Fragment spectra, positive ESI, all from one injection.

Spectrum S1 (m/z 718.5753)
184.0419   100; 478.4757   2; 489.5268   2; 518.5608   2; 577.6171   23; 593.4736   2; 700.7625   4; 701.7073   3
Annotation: Ion formula probably C40H81NO7P+. A better scan would help confirm this. Retention time: 66.5 min.

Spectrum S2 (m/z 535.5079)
95.0855   11 C7H11+; 97.1013   22 C7H13+; 109.1011   13 C8H13+; 111.1166   13 C8H15+; 121.1013   7 C9H13+; 123.1166   10 C9H15+; 125.1327   4 C9H17+; 135.1171   8 C10H15+; 137.1321   5 C10H17+; 149.1332   5 C11H17+; 219.2100   10 C16H27+; 237.2221   14 C16H29O+; 295.2610   7; 535.5115   100 precursor
Annotation: Ion formula probably C35H67O3+. Estimated probability 0.58. Retention time: 67.6 min.

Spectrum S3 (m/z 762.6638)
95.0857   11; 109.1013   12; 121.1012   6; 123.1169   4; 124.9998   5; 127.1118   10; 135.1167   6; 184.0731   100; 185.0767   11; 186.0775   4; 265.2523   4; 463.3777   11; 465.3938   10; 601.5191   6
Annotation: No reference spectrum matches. No formula scored well. Fragments with one fitting formula: 135.1167 C10H15+, 127.1118 C8H15O+, 121.1012 C9H13+, 109.1013 C8H13+, 95.0857 C7H11+. Retention time: 65.8 min.

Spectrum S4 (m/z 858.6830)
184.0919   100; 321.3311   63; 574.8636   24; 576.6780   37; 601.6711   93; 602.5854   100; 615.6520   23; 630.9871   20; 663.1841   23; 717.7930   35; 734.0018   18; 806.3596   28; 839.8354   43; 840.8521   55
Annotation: Ion formula probably C50H93NNaO8+. Another ion of the same compound would help confirm this. Retention time: 67.5 min.

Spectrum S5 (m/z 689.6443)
95.0856   36 C7H11+; 97.1013   24 C7H13+; 109.1013   26 C8H13+; 111.1169   11 C8H15+; 121.1011   5 C9H13+; 123.1168   15 C9H15+; 125.1326   4 C9H17+; 135.1169   4 C10H15+; 137.1325   7 C10H17+; 239.2366   7 C16H31O+; 349.3459   4 C24H45O+; 359.3669   5 C26H47+; 377.3775   15 C26H49O+; 689.6421   100 precursor
Annotation: Ion formula probably C45H85O4+. Estimated probability 0.52. Retention time: 67.3 min.

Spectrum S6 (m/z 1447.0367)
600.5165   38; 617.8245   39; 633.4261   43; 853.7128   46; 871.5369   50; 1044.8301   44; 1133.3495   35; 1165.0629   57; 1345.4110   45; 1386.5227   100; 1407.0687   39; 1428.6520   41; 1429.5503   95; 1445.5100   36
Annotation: Ion formula probably C79H150NO17P2+. Much of the strong signal is not assigned to this ion. Retention time: 66.7 min.

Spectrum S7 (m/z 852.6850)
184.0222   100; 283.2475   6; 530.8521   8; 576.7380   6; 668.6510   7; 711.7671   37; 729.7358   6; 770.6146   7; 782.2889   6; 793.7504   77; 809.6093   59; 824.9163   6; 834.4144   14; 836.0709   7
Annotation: Ion formula probably C50H95NO7P+. Another ion of the same compound would help confirm this. Retention time: 66.0 min.

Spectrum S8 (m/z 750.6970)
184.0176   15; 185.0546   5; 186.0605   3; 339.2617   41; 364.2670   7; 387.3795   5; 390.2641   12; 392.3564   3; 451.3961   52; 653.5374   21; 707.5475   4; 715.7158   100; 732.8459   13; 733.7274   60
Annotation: Ion formula probably C47H92NO5+. A better scan would help confirm this. Much of the strong signal is not assigned to this ion. Retention time: 67.3 min.

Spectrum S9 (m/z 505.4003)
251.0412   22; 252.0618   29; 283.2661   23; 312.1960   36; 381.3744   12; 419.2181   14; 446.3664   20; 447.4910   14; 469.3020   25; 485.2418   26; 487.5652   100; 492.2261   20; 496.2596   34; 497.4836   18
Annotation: Ion formula probably C30H53N2O4+. A better scan would help confirm this. Retention time: 67.2 min.

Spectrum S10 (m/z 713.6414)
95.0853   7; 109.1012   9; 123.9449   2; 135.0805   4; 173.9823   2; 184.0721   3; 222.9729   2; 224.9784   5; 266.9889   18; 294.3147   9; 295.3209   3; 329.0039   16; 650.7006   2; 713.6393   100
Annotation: Ion formula probably C45H86NaO4+. Another ion of the same compound would help confirm this. Retention time: 67.8 min.

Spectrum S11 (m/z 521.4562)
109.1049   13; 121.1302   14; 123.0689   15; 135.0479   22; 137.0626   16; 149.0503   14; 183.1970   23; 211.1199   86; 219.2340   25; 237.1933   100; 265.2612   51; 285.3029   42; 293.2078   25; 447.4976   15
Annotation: Composition C33H61O4+; not identified further. A better scan would help confirm this. Retention time: 67.9 min.

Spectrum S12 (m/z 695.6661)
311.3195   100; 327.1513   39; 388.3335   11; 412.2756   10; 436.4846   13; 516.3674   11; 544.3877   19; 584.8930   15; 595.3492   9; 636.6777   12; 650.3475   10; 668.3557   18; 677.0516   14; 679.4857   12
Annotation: Ion formula probably C43H87N2O4+. Another ion of the same compound would help confirm this. Retention time: 66.0 min.

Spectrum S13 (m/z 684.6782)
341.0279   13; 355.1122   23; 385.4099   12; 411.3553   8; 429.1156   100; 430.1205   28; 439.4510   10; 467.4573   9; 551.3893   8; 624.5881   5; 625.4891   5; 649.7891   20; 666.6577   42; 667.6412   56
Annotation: Reads as siloxane background ion. A better scan would help confirm this. Estimated probability 0.93. Retention time: 67.7 min.

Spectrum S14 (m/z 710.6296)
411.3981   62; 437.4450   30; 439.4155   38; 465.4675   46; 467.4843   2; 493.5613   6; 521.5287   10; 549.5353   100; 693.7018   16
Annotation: Ion formula probably C43H84NO6+. A better scan would help confirm this. Retention time: 65.3 min.

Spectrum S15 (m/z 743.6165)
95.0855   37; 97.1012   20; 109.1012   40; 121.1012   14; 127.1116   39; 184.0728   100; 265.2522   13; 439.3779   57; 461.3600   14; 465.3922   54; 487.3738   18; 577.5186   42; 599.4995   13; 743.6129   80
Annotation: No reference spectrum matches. No formula scored well. Fragments with one fitting formula: 127.1116 C8H15O+, 121.1012 C9H13+, 109.1012 C8H13+, 97.1012 C7H13+, 95.0855 C7H11+. Retention time: 66.8 min.

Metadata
Sample origin: Homo sapiens
Instrument: LTQ Orbitrap Velos
Study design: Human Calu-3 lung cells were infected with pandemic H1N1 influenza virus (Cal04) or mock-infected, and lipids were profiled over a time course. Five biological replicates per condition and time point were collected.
Strain: Calu-3
Material: cultured lung cells, lipid extract
Method: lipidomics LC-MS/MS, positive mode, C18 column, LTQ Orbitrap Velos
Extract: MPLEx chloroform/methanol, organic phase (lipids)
Time: 48 h
Treatment: mock infection
Data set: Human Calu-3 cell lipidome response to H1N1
